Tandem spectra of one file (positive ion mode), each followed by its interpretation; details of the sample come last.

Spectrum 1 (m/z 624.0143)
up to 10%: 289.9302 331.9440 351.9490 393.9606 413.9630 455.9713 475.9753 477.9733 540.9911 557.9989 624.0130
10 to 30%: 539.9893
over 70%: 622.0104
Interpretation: Likely inorganic or metal-containing ion. Retention time: 788 s.

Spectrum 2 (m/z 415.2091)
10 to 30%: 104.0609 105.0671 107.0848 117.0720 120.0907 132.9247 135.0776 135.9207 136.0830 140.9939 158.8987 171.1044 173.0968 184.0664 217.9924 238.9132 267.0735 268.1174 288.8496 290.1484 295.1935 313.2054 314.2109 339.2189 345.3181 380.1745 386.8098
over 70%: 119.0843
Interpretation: C22H32NaO6+; most likely C22H32O6 as [M+Na]+. No structure assigned. Much of the strong signal is not assigned to this ion. Retention time: 295 s.

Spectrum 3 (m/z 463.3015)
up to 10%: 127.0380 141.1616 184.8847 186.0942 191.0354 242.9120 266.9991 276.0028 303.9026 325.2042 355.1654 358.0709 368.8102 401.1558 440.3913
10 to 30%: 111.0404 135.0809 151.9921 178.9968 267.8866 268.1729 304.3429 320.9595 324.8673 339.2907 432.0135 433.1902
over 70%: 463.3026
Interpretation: Tentative composition C25H44NaO6+. Another ion of the same compound would help confirm this. Retention time: 413 s.

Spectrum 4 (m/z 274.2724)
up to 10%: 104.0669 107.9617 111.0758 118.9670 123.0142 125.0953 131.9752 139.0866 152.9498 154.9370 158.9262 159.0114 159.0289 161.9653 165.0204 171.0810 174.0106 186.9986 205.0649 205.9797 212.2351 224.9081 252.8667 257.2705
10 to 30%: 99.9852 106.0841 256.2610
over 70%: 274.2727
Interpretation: Tentative composition C16H36NO2+. Retention time: 248 s.

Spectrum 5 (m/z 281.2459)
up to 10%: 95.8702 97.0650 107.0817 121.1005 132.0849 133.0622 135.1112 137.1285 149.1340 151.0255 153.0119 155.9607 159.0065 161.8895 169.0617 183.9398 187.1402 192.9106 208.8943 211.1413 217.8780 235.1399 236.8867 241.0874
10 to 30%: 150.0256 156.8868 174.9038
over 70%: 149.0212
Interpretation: Tentative composition C18H33O2+. A better scan would help confirm this. Much of the strong signal is not assigned to this ion. Retention time: 435 s.

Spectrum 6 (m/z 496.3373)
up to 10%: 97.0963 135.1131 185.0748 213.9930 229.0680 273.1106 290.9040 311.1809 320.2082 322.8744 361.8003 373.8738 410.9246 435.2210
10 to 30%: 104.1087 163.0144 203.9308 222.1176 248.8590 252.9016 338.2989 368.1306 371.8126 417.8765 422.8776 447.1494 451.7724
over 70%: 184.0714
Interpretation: Tentative composition C24H51NO7P+. Retention time: 355 s.
Peaks: 273.1106 = C9H22O7P+; 184.0714 = C5H15NO4P+; 163.0144 = C5H8O4P+

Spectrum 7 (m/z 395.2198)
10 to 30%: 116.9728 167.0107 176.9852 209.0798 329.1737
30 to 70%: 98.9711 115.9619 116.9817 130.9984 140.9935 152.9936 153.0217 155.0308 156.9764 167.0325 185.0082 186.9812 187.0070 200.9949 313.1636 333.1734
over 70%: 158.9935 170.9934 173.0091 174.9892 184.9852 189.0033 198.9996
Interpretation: Likely metal adduct ion. Retention time: 545 s.

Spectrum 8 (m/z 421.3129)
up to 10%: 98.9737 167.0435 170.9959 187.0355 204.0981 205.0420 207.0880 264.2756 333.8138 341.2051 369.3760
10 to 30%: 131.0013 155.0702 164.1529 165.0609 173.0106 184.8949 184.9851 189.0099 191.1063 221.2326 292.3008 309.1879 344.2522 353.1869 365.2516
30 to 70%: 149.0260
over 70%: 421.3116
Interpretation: Precursor loses C4H8 to 365.2516. Retention time: 729 s.

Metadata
Instrument: maXis
Method: organic extract, maXis
Run type: blank
Title: Human dataset
Keywords: Human, Gastrointestinal tract
